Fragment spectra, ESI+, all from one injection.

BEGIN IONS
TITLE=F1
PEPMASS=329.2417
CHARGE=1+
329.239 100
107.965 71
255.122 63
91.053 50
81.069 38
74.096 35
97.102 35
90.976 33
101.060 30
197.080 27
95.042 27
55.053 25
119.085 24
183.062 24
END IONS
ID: Fragments with one fitting formula: 119.085 C9H11+, 101.060 C5H9O2+, 97.102 C7H13+, 81.069 C6H9+, 74.096 C4H12N+. Formula: undetermined. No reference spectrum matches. Elutes at 17.3 min.

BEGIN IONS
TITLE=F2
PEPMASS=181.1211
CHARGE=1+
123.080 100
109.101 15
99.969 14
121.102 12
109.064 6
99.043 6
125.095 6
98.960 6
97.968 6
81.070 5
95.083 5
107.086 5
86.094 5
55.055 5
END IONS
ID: Fragments with one fitting formula: 121.102 C9H13+, 109.101 C8H13+, 81.070 C6H9+. Formula: undetermined. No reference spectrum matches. Elutes at 17.4 min.

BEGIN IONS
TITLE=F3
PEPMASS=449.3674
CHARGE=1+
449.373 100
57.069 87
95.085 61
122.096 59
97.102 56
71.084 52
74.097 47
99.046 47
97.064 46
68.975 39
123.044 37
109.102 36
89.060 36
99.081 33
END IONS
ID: Fragments with one fitting formula: 122.096 C8H12N+, 109.102 C8H13+, 99.081 C6H11O+, 97.102 C7H13+, 95.085 C7H11+, 89.060 C4H9O2+, 74.097 C4H12N+, 57.069 C4H9+. Formula: undetermined. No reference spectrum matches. Elutes at 17.4 min.

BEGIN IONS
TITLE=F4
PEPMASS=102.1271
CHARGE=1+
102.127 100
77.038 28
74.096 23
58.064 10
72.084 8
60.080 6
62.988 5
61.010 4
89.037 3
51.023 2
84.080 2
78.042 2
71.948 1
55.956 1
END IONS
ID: Mass differences fit C2H4 to 74.096, C3H6 to 60.080. Fragments with one fitting formula: 74.096 C4H12N+. Formula: undetermined. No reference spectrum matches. Elutes at 17.5 min.

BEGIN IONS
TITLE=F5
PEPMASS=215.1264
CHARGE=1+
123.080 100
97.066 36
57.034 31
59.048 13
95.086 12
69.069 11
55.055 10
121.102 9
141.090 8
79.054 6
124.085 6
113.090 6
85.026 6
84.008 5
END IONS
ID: Fragments with one fitting formula: 121.102 C9H13+, 95.086 C7H11+, 79.054 C6H7+, 69.069 C5H9+, 57.034 C3H5O+, 55.055 C4H7+. Formula: undetermined. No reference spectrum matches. Elutes at 17.5 min.

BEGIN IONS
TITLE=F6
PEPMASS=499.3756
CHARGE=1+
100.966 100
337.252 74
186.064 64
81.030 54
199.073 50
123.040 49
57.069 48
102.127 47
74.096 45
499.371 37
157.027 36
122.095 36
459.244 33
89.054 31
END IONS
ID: Fragments with one fitting formula: 102.127 C6H16N+, 74.096 C4H12N+, 57.069 C4H9+. Formula: undetermined. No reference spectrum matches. Elutes at 17.6 min.

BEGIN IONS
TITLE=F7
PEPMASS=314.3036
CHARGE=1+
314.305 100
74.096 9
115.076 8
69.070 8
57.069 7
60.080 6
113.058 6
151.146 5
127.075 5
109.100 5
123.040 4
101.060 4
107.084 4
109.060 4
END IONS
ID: Fragments with one fitting formula: 115.076 C6H11O2+, 74.096 C4H12N+, 69.070 C5H9+, 60.080 C3H10N+, 57.069 C4H9+. Formula: undetermined. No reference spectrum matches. Elutes at 17.6 min.

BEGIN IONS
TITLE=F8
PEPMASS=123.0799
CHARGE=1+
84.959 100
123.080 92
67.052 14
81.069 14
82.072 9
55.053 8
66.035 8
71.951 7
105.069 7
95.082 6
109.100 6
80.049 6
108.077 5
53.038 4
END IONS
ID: Tentative composition C8H11O+. Elutes at 17.6 min.

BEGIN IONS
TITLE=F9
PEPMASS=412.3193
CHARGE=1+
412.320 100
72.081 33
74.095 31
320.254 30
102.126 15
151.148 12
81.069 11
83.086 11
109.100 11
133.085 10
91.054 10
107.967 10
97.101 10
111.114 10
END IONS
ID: Fragments with one fitting formula: 151.148 C11H19+, 97.101 C7H13+, 91.054 C7H7+, 83.086 C6H11+, 81.069 C6H9+, 72.081 C4H10N+. Formula: undetermined. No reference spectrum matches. Elutes at 17.6 min.

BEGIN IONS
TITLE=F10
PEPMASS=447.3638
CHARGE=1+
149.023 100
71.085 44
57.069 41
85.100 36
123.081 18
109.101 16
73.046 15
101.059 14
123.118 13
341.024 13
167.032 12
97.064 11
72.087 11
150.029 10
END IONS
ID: Fragments with one fitting formula: 123.081 C8H11O+, 109.101 C8H13+, 71.085 C5H11+, 57.069 C4H9+. Formula: undetermined. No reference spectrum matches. Elutes at 17.6 min.

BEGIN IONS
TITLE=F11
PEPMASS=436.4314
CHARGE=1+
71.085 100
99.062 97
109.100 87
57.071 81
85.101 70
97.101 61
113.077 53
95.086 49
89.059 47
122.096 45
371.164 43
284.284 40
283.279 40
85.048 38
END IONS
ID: Fragments with one fitting formula: 122.096 C8H12N+, 109.100 C8H13+, 97.101 C7H13+, 95.086 C7H11+, 89.059 C4H9O2+, 85.101 C6H13+, 71.085 C5H11+, 57.071 C4H9+. Formula: undetermined. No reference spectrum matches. Elutes at 17.7 min.

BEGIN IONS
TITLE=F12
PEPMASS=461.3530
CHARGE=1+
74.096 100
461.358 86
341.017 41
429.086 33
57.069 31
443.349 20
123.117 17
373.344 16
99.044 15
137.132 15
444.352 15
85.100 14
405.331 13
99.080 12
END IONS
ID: Fragments with one fitting formula: 137.132 C10H17+, 123.117 C9H15+, 99.044 C5H7O2+, 74.096 C4H12N+, 57.069 C4H9+. Formula: undetermined. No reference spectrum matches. Elutes at 17.7 min.

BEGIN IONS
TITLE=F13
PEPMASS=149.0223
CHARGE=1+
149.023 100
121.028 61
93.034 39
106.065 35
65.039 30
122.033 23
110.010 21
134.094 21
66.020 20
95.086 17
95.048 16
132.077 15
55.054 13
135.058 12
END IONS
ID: Fragments with one fitting formula: 93.034 C6H5O+, 65.039 C5H5+. Formula: undetermined. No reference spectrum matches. Elutes at 17.8 min.

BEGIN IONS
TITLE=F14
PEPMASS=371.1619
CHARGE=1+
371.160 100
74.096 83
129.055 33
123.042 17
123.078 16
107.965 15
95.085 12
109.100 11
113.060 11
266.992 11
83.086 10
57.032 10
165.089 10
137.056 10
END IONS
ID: Fragments with one fitting formula: 129.055 C6H9O3+, 113.060 C6H9O2+, 95.085 C7H11+, 83.086 C6H11+, 74.096 C4H12N+. Formula: undetermined. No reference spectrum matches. Elutes at 18.0 min.

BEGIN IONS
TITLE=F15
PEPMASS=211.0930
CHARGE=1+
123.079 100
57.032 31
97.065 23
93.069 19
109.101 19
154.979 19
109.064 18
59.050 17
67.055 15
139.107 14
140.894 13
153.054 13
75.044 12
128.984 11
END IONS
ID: Fragments with one fitting formula: 109.101 C8H13+, 75.044 C3H7O2+, 59.050 C3H7O+, 57.032 C3H5O+. Formula: undetermined. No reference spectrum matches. Elutes at 18.0 min.

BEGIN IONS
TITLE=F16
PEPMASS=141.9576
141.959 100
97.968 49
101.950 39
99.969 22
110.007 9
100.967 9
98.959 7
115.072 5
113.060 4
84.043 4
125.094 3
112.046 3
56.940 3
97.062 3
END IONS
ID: Likely inorganic or metal-containing ion. Elutes at 18.0 min.

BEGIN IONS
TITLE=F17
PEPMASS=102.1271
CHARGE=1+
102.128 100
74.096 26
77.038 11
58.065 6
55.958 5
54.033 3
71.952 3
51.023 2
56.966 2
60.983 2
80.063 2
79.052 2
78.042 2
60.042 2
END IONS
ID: C6H16N+; most likely C6H15N as [M+H]+. No structure assigned. Elutes at 18.0 min.
Candidates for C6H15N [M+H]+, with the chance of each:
  Triethylamine, CCN(CC)CC 0.11
  hexylamine, CCCCCCN 0.11
  1,3-Dimethylbutylamine, CC(C)CC(C)N 0.05
  butan-2-yl-methanidyl-methylazanium, [CH2-][NH+](C)C(C)CC 0.04
  none of these 0.69
Peak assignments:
  58.065 C3H8N+
  74.096 C4H12N+
  102.128 C6H16N+ precursor

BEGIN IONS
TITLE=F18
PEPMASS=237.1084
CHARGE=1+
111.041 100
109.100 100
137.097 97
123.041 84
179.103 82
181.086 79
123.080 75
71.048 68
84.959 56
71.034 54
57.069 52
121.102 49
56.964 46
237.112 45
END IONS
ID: Fragments with one fitting formula: 57.069 C4H9+. Formula: undetermined. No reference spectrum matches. Elutes at 18.1 min.

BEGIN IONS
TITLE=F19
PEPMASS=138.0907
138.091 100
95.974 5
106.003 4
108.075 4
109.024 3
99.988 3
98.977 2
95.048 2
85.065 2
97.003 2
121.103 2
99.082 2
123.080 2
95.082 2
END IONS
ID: Fragments with one fitting formula: 85.065 C5H9O+. Formula: undetermined. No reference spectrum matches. Elutes at 18.1 min.

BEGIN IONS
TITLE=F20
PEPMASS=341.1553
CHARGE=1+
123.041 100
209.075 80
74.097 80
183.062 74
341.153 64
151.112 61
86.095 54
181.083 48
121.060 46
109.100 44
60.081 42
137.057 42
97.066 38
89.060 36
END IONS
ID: Fragments with one fitting formula: 151.112 C10H15O+, 97.066 C6H9O+, 89.060 C4H9O2+, 74.097 C4H12N+, 60.081 C3H10N+. Formula: undetermined. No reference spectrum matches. Elutes at 18.1 min.

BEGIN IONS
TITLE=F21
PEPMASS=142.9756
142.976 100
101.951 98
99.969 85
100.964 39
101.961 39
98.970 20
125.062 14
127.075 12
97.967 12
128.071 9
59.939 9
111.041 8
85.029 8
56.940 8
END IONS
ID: Likely inorganic or metal-containing ion. Elutes at 18.2 min.

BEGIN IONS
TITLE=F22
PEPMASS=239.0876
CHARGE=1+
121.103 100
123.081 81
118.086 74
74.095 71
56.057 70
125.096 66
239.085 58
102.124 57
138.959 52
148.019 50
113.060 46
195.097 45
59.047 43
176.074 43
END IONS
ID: Mass differences fit CO2 to 195.097. Fragments with one fitting formula: 113.060 C6H9O2+, 74.095 C4H12N+. Formula: undetermined. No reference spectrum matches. Elutes at 18.2 min.

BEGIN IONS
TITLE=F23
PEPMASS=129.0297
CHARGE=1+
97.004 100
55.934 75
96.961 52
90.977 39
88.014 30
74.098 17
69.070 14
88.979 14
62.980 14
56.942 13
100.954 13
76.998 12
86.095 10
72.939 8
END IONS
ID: Tentative composition C4H5N2O3+. Some main peaks are unassigned, so the spectrum may be mixed. Elutes at 18.3 min.

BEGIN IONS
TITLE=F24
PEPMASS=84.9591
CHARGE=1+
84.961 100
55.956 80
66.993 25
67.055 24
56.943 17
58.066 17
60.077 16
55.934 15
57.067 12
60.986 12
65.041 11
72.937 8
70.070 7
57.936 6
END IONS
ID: Formula: undetermined. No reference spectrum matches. Elutes at 18.4 min.

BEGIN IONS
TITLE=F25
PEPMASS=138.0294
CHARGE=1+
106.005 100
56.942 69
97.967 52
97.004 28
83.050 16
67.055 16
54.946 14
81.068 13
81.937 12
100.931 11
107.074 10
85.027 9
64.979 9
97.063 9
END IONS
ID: Fragments with one fitting formula: 83.050 C5H7O+, 67.055 C5H7+. Formula: undetermined. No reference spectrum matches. Elutes at 18.5 min.

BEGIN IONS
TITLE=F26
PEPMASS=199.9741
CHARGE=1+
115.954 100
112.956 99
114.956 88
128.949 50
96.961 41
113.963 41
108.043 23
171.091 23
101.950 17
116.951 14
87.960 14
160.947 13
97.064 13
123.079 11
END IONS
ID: Likely inorganic or metal-containing ion. Elutes at 18.5 min.

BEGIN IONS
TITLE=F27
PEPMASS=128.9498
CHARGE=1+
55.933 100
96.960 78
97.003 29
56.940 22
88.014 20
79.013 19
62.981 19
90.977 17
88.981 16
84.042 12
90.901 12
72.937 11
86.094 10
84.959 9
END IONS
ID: Likely inorganic or metal-containing ion. Elutes at 18.6 min.

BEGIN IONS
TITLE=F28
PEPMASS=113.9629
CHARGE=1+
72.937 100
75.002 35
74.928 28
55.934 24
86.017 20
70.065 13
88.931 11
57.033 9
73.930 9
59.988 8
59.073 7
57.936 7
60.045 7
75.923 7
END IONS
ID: Likely inorganic or metal-containing ion. Elutes at 18.6 min.

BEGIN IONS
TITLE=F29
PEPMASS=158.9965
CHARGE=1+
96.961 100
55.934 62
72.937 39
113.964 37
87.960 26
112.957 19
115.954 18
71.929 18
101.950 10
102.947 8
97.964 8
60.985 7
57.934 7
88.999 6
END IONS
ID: Likely inorganic or metal-containing ion. Elutes at 18.6 min.

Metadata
Species named by the depositors: Homo sapiens
MS platform: 6545 Q-TOF LC/MS
Title: Metabolomics Workbench ST001610 - GNPS Control (DMSO 0.1%; v/v) and 10 uM DRB18 treated A549 lung cancer cells in vitro for 48 hours
